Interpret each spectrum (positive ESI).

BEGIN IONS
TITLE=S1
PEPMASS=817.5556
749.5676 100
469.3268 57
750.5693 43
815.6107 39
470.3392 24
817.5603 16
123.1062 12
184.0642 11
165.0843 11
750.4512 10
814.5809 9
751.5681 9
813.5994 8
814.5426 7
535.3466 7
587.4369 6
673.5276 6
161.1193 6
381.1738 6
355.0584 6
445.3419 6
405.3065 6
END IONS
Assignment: Ion formula probably C47H79NO8P+. The selected precursor is its M+1 isotope peak. Eluted at 9.6 min.

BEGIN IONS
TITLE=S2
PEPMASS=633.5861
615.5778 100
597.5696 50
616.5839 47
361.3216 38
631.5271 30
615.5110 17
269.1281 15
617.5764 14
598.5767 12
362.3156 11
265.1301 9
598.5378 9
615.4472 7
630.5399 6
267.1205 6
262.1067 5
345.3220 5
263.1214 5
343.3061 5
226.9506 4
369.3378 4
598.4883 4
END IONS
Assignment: Formula candidates: C40H77N2O3+ (score 0.29, explains 63%). Eluted at 10.7 min.

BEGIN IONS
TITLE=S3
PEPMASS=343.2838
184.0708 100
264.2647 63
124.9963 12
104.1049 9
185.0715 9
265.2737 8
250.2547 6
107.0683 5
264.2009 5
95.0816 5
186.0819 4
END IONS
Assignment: Fragments with one fitting formula: 107.0683 C4H11O3+, 104.1049 C5H14NO+. Eluted at 12.3 min.

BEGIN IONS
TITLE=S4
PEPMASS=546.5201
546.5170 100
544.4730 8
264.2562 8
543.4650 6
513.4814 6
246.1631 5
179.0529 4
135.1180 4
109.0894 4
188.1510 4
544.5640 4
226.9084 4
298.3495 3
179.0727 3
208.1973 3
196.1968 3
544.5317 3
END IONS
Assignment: Ion formula probably C36H68NO2+. A better scan would help confirm this. Eluted at 10.0 min.

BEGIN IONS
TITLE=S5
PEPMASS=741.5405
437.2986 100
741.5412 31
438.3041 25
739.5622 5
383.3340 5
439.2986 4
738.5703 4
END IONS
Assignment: Ion formula probably C42H78O8P+. This ion alone may not settle the call. Estimated probability 0.60. Eluted at 9.6 min.

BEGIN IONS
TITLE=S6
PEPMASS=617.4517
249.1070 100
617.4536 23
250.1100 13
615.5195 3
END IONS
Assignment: Formula candidates: C36H61N2O6+ (score 0.08, explains 76%). Eluted at 10.3 min.

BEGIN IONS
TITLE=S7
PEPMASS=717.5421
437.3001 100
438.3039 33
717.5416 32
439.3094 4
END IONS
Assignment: Formula candidates: C40H78O8P+ (score 0.26, explains 89%). Eluted at 9.7 min.

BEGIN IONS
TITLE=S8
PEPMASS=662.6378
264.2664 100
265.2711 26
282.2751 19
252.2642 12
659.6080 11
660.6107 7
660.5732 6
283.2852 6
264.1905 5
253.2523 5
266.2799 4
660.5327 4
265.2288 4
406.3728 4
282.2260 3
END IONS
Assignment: Fragment formulas: 282.2751 C18H36NO+, 264.2664 C18H34N+, 264.1905 C16H26NO2+, 252.2642 C17H34N+. Likely the lipid Cer 43:2;O2 (C43H83NO3, [M+H]+). Estimated probability 0.76. Eluted at 12.0 min.

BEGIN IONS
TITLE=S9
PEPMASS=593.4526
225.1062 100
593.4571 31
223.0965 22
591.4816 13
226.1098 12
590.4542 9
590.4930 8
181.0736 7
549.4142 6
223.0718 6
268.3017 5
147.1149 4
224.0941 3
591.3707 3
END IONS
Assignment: Formula candidates: C34H61N2O6+ (score 0.08, explains 66%). Eluted at 10.1 min.

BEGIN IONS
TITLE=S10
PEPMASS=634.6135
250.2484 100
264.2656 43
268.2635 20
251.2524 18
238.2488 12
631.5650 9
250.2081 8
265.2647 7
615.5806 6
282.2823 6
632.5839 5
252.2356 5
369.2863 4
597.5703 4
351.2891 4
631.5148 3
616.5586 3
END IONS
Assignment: Fragments: 268.2635 C17H34NO+, 264.2656 C18H34N+, 250.2484 C17H32N+, 238.2488 C16H32N+. C41H80NO3+; most likely C41H79NO3 as [M+H]+. No structure assigned. Estimated probability 0.76. Eluted at 11.0 min.

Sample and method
Source given for the study: animalia
Mass spectrometer: maXis
Preparation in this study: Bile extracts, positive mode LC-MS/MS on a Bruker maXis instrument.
Material: bile
Method: positive mode LC-MS/MS, maXis
Dataset: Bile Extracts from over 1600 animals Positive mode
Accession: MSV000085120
